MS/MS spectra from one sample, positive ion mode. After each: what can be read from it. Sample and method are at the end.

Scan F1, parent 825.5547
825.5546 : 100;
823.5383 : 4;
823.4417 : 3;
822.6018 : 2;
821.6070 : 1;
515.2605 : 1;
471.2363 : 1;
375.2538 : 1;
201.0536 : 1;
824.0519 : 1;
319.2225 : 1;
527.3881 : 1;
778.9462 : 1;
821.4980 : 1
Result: Best ion formula, uncertain: C40H82NaO15+. This ion alone may not settle the call. It comes off at 6.3 min.

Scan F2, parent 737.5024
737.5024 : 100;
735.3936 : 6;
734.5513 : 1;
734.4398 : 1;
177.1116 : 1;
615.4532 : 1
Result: Ion formula C36H74NaO13+; adduct and structure open. This ion alone may not settle the call. It comes off at 6.3 min.

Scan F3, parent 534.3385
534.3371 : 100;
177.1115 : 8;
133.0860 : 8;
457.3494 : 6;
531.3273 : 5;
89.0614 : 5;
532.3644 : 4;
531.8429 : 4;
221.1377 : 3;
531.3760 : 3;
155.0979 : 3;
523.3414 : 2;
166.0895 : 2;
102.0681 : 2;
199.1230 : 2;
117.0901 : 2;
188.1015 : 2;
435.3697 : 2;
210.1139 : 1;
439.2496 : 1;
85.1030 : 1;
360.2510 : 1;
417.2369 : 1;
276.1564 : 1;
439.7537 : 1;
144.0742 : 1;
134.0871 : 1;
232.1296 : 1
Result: Low-mass fragments fit 133.0860 C6H13O3+. Possible markers: 133.0860 (polyethylene glycol unit). No confident formula. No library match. It comes off at 6.3 min.

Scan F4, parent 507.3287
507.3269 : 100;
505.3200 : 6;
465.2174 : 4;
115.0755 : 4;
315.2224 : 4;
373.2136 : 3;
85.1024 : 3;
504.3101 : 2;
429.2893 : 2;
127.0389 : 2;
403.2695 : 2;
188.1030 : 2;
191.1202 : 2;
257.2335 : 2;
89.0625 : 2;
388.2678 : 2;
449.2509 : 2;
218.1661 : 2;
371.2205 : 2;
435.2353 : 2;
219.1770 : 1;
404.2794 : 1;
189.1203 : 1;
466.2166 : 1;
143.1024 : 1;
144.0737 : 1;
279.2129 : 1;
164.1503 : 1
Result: Low-mass fragments fit 127.0389 C6H7O3+, 115.0755 C6H11O2+. No confident formula. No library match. It comes off at 6.2 min.

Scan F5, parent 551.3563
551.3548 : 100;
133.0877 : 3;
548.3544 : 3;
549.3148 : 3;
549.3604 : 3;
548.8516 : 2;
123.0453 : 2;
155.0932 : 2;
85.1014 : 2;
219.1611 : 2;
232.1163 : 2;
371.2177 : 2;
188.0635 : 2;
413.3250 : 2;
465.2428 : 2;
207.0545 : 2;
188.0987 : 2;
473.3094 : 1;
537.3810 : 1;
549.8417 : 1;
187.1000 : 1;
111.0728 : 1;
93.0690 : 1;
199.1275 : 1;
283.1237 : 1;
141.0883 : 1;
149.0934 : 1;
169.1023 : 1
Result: Best ion formula, uncertain: C29H52NaO8+. This ion alone may not settle the call. It comes off at 6.2 min.

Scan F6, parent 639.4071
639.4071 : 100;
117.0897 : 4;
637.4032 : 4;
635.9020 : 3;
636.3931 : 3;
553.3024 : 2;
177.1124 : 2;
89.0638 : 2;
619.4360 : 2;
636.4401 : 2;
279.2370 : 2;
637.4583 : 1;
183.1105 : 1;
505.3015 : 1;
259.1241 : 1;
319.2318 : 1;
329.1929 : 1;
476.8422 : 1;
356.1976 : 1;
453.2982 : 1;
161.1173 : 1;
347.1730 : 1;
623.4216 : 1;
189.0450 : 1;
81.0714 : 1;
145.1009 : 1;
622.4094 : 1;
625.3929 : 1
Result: Best ion formula, uncertain: C35H59O10+. This scan alone may not settle the call. It comes off at 6.2 min.

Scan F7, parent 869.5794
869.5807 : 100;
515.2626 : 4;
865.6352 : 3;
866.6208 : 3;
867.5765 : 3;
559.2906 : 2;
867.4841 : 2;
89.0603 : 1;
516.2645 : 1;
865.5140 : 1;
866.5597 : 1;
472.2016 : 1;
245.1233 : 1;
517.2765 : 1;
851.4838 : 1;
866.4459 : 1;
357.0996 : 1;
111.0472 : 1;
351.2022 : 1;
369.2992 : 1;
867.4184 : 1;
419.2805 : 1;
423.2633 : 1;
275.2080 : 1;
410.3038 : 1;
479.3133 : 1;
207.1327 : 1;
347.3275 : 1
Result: Best ion formula, uncertain: C42H86NaO16+. This ion alone may not settle the call. It comes off at 6.3 min.

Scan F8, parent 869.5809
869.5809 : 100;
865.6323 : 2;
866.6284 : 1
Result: Best ion formula, uncertain: C42H86NaO16+. This ion alone may not settle the call. It comes off at 6.3 min.

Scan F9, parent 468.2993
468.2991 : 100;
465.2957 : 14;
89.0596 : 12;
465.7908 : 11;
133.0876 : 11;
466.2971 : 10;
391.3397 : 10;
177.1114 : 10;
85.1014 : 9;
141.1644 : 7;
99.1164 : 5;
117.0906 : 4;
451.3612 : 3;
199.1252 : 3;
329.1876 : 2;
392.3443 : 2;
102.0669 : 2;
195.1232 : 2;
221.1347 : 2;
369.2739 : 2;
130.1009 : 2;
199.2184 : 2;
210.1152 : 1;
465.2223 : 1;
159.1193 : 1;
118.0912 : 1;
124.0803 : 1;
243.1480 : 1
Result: Low-mass fragments fit 99.1164 C7H15+, 89.0596 C4H9O2+, 85.1014 C6H13+. Possible markers: 89.0596 (polyethylene glycol unit). No confident formula. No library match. It comes off at 6.3 min.

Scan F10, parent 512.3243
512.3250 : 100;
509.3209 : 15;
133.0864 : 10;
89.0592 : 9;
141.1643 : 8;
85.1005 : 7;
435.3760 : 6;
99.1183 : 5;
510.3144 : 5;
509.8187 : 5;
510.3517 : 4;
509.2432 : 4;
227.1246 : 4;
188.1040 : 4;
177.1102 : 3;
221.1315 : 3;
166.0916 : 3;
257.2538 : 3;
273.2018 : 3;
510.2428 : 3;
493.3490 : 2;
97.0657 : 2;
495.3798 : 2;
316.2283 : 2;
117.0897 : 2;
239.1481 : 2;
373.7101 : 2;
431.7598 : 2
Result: Low-mass fragments fit 141.1643 C10H21+, 133.0864 C6H13O3+, 89.0592 C4H9O2+, 85.1005 C6H13+. Possible markers: 133.0864 (polyethylene glycol unit), 89.0592 (polyethylene glycol unit). No confident formula. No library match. It comes off at 6.2 min.

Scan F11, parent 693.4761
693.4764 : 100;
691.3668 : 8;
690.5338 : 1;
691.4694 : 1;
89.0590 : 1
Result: Best ion formula, uncertain: C34H70NaO12+. This ion alone may not settle the call. It comes off at 6.3 min.

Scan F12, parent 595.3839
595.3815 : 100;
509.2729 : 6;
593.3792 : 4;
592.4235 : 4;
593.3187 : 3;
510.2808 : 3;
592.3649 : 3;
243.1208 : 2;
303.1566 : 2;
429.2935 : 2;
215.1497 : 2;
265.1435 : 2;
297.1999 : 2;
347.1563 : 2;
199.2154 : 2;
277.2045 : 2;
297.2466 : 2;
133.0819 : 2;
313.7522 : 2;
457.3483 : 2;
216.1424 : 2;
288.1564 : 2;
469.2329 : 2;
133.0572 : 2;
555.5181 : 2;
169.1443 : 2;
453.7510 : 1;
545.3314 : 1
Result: Best ion formula, uncertain: C33H55O9+. This scan alone may not settle the call. It comes off at 6.2 min.

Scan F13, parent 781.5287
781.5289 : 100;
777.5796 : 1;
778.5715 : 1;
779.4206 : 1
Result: Best ion formula, uncertain: C38H78NaO14+. This ion alone may not settle the call. It comes off at 6.3 min.

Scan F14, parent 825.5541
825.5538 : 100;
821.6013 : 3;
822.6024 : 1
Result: Best ion formula, uncertain: C40H82NaO15+. This ion alone may not settle the call. It comes off at 6.3 min.

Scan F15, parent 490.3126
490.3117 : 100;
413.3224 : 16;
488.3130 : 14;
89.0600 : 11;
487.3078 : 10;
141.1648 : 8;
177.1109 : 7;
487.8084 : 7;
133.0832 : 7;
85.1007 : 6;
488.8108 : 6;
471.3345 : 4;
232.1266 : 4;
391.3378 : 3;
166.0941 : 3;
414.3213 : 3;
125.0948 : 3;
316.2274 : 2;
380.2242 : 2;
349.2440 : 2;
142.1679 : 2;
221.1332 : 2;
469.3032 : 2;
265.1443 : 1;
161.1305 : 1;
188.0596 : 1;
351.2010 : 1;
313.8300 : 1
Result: Low-mass fragments fit 89.0600 C4H9O2+, 85.1007 C6H13+. Possible markers: 89.0600 (polyethylene glycol unit). No confident formula. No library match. It comes off at 6.2 min.

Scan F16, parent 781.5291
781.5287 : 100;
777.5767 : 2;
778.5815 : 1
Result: Best ion formula, uncertain: C38H78NaO14+. This ion alone may not settle the call. It comes off at 6.3 min.

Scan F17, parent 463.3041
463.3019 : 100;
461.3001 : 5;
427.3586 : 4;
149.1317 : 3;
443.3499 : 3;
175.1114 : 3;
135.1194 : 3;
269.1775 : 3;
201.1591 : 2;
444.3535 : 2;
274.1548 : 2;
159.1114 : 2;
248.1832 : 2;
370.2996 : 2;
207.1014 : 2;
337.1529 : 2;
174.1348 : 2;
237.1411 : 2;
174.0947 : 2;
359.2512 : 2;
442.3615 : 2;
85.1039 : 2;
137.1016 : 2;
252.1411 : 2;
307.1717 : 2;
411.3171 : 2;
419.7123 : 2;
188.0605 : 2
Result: Best ion formula, uncertain: C25H44NaO6+. This ion alone may not settle the call. It comes off at 6.2 min.

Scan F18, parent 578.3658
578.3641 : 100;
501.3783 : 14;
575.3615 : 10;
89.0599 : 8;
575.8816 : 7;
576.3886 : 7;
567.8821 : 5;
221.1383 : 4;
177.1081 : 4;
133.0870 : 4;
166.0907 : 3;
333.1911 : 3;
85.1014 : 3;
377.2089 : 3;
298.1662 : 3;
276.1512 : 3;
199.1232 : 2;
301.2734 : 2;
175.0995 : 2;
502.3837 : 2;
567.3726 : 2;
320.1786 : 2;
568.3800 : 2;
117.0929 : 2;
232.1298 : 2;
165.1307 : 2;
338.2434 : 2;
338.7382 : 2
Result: Low-mass fragments fit 89.0599 C4H9O2+, 85.1014 C6H13+. Possible markers: 89.0599 (polyethylene glycol unit). No confident formula. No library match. It comes off at 6.3 min.

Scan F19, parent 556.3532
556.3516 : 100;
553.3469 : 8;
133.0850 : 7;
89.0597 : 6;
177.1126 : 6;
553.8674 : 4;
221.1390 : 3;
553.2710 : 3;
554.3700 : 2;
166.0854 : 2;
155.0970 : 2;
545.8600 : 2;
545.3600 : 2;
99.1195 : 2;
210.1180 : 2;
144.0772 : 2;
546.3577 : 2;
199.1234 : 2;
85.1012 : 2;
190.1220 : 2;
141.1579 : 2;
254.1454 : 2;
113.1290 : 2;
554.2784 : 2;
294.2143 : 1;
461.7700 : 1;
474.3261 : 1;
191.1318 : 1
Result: Low-mass fragments fit 89.0597 C4H9O2+, 85.1012 C6H13+. Possible markers: 89.0597 (polyethylene glycol unit). No confident formula. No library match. It comes off at 6.3 min.
